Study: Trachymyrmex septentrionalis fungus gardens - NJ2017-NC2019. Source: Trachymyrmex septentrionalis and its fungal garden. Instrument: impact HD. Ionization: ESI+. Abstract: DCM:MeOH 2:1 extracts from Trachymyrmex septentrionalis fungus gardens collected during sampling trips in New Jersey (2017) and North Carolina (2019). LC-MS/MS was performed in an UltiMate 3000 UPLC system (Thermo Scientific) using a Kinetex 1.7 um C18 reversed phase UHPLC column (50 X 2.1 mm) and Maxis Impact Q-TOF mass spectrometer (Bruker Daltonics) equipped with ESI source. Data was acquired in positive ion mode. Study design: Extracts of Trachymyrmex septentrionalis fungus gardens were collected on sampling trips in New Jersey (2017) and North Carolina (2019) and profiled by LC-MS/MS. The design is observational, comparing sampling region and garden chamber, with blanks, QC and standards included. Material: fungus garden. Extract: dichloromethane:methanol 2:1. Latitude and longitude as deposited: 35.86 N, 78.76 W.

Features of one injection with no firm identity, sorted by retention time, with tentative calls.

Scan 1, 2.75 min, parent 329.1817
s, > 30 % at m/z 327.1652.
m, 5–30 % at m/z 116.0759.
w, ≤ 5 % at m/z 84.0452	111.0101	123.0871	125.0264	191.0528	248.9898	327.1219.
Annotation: Candidate ion formulas, none certain: C13H29O9+ 0.10. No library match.

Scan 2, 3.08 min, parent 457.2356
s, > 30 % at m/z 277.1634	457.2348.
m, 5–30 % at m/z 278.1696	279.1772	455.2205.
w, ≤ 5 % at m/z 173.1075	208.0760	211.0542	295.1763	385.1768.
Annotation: Small ions: 173.1075 C11H13N2+. No formula scored well. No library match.

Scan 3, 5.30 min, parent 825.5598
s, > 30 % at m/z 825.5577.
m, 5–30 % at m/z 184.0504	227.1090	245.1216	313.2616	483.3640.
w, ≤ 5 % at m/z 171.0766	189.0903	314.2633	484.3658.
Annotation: Small ions: 171.0766 C7H11N2O3+. No formula scored well. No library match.

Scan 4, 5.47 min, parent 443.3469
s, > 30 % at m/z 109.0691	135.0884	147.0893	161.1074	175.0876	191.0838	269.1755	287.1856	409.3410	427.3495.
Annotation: Small ions: 161.1074 C10H13N2+. No formula scored well. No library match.

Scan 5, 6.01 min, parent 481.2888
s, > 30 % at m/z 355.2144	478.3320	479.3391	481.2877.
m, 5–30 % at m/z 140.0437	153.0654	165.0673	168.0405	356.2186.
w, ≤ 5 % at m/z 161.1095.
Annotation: Small ions: 168.0405 C6H6N3O3+, 153.0654 C7H9N2O2+. No formula scored well. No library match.

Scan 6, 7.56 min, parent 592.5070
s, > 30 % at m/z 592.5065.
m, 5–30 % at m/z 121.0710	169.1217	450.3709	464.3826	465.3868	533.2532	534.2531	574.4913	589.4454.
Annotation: No formula scored well. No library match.
